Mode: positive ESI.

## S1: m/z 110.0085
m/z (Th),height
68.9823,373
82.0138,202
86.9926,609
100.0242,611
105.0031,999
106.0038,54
Probably not a sample metabolite as such: magnesium adduct ion, MgC3H4NO2+. Observed at 0.2 min.

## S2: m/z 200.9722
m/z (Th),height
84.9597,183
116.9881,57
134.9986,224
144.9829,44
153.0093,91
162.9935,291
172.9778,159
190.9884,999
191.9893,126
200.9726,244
Probably not a sample metabolite as such: magnesium adduct ion, MgC8H3NO2S+. Observed at 0.2 min.

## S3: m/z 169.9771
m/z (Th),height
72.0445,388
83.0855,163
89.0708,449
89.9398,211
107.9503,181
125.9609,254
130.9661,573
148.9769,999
Reads as inorganic or metal-containing ion. Observed at 0.1 min.

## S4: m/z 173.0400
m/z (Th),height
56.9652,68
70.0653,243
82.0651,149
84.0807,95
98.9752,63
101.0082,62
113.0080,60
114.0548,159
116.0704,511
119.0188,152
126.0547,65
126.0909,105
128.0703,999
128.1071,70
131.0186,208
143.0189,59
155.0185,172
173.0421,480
By mass alone: 70.0653 C4H8N+. Possible markers: 70.0653 (proline immonium). Observed at 0.3 min.

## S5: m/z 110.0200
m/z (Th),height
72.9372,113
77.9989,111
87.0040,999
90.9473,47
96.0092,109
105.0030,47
Probably not a sample metabolite as such: magnesium adduct ion, MgC2H4N3O+. This scan alone may not settle the call. Observed at 0.2 min.

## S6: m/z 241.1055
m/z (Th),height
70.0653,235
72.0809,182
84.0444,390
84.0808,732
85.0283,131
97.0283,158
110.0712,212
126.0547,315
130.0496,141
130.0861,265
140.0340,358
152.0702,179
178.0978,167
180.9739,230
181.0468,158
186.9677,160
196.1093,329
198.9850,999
Tentative composition C8H18KN4O2+. Another ion of the same compound would help confirm this. Observed at 0.3 min.
Peaks: 70.0653 C4H8N+; 72.0809 C4H10N+; 84.0444 C4H6NO+; 84.0808 C5H10N+; 85.0283 C4H5O2+; 97.0283 C5H5O2+; 110.0712 C5H8N3+; 126.0547 C6H8NO2+; 130.0861 C6H12NO2+

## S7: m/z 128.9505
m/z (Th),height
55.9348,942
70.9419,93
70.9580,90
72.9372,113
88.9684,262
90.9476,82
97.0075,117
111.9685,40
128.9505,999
Reads as inorganic or metal-containing ion. Observed at 0.0 min.

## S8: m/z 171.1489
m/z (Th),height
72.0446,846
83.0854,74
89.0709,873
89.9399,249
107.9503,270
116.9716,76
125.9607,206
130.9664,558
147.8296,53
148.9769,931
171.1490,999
Tentative composition C9H19N2O+. Observed at 0.1 min.

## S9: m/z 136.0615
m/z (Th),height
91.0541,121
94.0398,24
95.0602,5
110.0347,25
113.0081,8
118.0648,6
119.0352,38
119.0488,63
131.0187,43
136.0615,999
Composition C5H6N5+; not identified further. Observed at 0.3 min.

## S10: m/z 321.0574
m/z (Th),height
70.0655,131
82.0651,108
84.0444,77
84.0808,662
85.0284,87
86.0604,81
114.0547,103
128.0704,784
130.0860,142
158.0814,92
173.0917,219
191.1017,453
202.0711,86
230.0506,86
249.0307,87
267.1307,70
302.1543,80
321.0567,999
By mass alone: 173.0917 C7H13N2O3+, 130.0860 C6H12NO2+, 128.0704 C6H10NO2+, 114.0547 C5H8NO2+, 86.0604 C4H8NO+, 85.0284 C4H5O2+, 84.0808 C5H10N+, 84.0444 C4H6NO+, 82.0651 C5H8N+, 70.0655 C4H8N+. Possible markers: 84.0808 (lysine or pipecolate immonium), 70.0655 (proline immonium). Formula candidates: C11H17N2O5S2+, score 0.10. Observed at 0.3 min.

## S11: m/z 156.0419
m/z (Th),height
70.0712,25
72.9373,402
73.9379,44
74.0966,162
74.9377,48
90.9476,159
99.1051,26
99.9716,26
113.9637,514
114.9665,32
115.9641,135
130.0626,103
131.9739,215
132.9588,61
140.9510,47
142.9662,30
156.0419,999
Reads as inorganic or metal-containing ion. This scan alone may not settle the call. Observed at 0.0 min.

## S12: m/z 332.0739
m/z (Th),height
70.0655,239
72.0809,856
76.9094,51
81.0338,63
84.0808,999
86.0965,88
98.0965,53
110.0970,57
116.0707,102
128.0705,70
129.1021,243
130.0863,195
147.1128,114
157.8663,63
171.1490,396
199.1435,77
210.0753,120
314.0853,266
By mass alone: 147.1128 C6H15N2O2+, 130.0863 C6H12NO2+, 129.1021 C6H13N2O+, 128.0705 C6H10NO2+, 116.0707 C5H10NO2+, 98.0965 C6H12N+, 86.0965 C5H12N+, 84.0808 C5H10N+, 81.0338 C5H5O+, 72.0809 C4H10N+, 70.0655 C4H8N+. Possible markers: 84.0808 (lysine or pipecolate immonium), 70.0655 (proline immonium). Observed at 0.4 min.

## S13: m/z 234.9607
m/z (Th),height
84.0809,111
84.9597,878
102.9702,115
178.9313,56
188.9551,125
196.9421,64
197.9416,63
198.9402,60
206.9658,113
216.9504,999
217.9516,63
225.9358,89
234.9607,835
Reads as inorganic or metal-containing ion. Observed at 0.2 min.

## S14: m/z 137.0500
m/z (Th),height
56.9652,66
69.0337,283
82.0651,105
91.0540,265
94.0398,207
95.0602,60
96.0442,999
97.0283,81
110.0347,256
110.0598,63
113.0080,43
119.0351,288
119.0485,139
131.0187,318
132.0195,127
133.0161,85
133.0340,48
No confident match or formula. Observed at 0.3 min.

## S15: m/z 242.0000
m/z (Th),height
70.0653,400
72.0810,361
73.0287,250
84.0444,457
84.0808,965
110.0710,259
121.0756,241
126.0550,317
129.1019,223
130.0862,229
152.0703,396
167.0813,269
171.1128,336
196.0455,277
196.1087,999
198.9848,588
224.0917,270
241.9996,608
Reads as inorganic or metal-containing ion. This scan alone may not settle the call. Observed at 0.3 min.

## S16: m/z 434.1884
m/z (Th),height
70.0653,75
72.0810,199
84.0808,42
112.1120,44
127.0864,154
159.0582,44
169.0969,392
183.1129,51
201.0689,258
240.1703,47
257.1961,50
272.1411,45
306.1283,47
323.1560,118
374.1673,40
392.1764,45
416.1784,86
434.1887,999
Likely formula C17H31N5O4S2 ([M+H]+, ion C17H32N5O4S2+). Likely class: Carboxylic acids and derivatives. Observed at 0.4 min.
Peaks: 70.0653 C4H8N+; 72.0810 C4H10N+; 84.0808 C5H10N+; 112.1120 C7H14N+; 127.0864 C6H11N2O+; 159.0582 C6H11N2OS+; 169.0969 C8H13N2O2+; 183.1129 C9H15N2O2+; 240.1703 C12H22N3O2+; 257.1961 C12H25N4O2+; 323.1560 C12H27N4O2S2+; 374.1673 C15H28N5O2S2+ (C2H4O2 lost); 416.1784 C17H30N5O3S2+ (H2O lost); 434.1887 C17H32N5O4S2+ precursor

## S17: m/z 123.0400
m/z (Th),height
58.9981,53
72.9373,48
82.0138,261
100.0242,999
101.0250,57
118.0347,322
Probably not a sample metabolite as such: magnesium adduct ion, MgC4H7N2O+. Observed at 0.2 min.

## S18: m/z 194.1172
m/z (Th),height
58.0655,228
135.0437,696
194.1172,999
Tentatively (4-carboxyphenyl)methyl-trimethylazanium, C[N+](C)(C)Cc1ccc(C(=O)O)cc1 or a related isomer (C11H16NO2, [M]+). Observed at 0.0 min.
Possible structures for C11H16NO2 [M]+ (probability): (4-carboxyphenyl)methyl-trimethylazanium, C[N+](C)(C)Cc1ccc(C(=O)O)cc1 35%; (3-carboxyphenyl)methyl-trimethylazanium, C[N+](C)(C)Cc1cccc(C(=O)O)c1 6%; other 59%
Peaks: 58.0655 C3H8N+; 135.0437 C8H7O2+ (C3H9N lost); 194.1172 C11H16NO2+ precursor

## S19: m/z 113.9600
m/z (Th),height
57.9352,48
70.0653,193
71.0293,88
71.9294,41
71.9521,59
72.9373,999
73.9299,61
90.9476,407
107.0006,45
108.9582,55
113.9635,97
Reads as inorganic or metal-containing ion. Observed at 0.2 min.

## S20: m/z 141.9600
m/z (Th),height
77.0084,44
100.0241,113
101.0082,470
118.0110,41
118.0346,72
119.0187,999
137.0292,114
Reads as inorganic or metal-containing ion. This scan alone may not settle the call. Observed at 0.2 min.

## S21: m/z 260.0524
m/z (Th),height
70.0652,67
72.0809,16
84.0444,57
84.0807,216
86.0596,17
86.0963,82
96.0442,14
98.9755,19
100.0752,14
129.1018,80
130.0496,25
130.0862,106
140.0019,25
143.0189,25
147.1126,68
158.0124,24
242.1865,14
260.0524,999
Tentative composition C8H15KNO6+. Another ion of the same compound would help confirm this. Observed at 0.3 min.
Peaks: 70.0652 C4H8N+; 72.0809 C4H10N+; 84.0444 C4H6NO+; 84.0807 C5H10N+; 86.0596 C4H8NO+; 86.0963 C5H12N+; 96.0442 C5H6NO+; 100.0752 C5H10NO+; 130.0496 C5H8NO3+; 130.0862 C6H12NO2+; 260.0524 C8H15KNO6+ precursor

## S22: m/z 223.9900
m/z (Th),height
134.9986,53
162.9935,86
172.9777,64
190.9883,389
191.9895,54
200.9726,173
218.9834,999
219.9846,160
Reads as metal adduct ion. Observed at 0.2 min.

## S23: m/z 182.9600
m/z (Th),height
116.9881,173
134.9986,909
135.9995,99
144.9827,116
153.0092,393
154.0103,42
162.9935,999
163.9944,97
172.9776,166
Probably not a sample metabolite as such: calcium adduct ion, CaC6H2NO2Na+. Observed at 0.2 min.

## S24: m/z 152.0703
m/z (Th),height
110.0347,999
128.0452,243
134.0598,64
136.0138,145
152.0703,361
Composition C8H10NO2+; not identified further. This scan alone may not settle the call. Some main peaks are unassigned, so the spectrum may be mixed. Observed at 0.3 min.

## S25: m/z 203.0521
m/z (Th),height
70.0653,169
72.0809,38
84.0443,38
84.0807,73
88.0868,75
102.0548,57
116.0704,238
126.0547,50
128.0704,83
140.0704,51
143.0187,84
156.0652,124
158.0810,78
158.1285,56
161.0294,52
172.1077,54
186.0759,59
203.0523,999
By mass alone: 126.0547 C6H8NO2+, 84.0443 C4H6NO+. Possible markers: 84.0443 (glutamate or glutamine fragment). Observed at 0.2 min.

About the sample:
Species: Mus musculus
MS platform: Q Exactive
Study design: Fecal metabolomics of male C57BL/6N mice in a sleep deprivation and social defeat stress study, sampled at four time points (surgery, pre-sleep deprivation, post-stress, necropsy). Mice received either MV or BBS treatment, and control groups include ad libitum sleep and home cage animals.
Sample: strain: C57BL/6N; extract: methanol-water (1:1); latitude and longitude as deposited: 42.06 N, 87.67 W; method: C18 reverse phase, positive mode, Q Exactive; treatment: MV; time: pre sleep deprivation; sleep: ad libitum; material: stool
Project: ONR Primary - Stool
